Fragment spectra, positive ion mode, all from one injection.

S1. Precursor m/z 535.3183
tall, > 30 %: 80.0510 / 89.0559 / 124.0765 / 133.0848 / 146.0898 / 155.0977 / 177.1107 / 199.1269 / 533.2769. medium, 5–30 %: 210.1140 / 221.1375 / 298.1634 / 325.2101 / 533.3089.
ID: Ion formula probably C29H47N2O5S+. This ion alone may not settle the call. Retention time: 188 s.
Peaks: 124.0765 C7H10NO+ | 199.1269 C10H19N2S+ | 210.1140 C8H20NO3S+ | 325.2101 C17H29N2O4+

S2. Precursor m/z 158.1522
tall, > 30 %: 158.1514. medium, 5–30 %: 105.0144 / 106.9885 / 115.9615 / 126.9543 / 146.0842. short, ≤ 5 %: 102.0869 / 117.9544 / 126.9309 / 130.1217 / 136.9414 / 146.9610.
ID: Ion formula probably C9H20NO+. A better scan would help confirm this. Retention time: 216 s.

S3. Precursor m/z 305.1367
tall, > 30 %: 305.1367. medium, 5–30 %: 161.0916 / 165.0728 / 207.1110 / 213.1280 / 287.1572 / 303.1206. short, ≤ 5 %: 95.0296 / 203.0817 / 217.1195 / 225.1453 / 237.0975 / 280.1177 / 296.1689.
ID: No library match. Formula: undetermined. Retention time: 183 s.

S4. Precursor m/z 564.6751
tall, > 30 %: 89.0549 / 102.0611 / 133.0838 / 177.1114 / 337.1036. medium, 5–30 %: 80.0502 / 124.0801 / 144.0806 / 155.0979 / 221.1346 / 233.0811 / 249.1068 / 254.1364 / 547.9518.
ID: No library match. Formula: undetermined. Fragments with one fitting formula: 144.0806 C10H10N+, 80.0502 C5H6N+. Retention time: 189 s.

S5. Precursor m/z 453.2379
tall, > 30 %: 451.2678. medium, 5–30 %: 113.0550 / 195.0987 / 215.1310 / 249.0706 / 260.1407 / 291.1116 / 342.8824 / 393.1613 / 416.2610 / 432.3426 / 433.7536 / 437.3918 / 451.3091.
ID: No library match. Formula: undetermined. Retention time: 223 s.

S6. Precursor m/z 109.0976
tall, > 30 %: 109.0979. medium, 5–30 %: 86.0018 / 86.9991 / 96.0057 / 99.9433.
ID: Ion formula probably C6H14Na+. Possibly formed in the source. Retention time: 214 s.

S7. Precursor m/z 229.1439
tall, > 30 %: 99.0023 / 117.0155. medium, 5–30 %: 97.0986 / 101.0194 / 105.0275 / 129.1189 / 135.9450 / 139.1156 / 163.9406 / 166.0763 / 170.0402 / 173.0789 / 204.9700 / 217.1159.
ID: Ion formula probably C12H21O4+. Much of the strong signal is not assigned to this ion. Retention time: 259 s.

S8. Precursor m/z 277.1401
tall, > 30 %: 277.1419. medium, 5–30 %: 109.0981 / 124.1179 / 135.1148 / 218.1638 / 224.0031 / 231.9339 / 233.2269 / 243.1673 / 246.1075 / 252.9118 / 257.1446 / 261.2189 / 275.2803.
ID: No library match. Formula: undetermined. Retention time: 234 s.

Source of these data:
Organism or sample type: Homo sapiens
MS platform: maXis
Clinical group: healthy
Material: skin
Title: DrugMetabolism
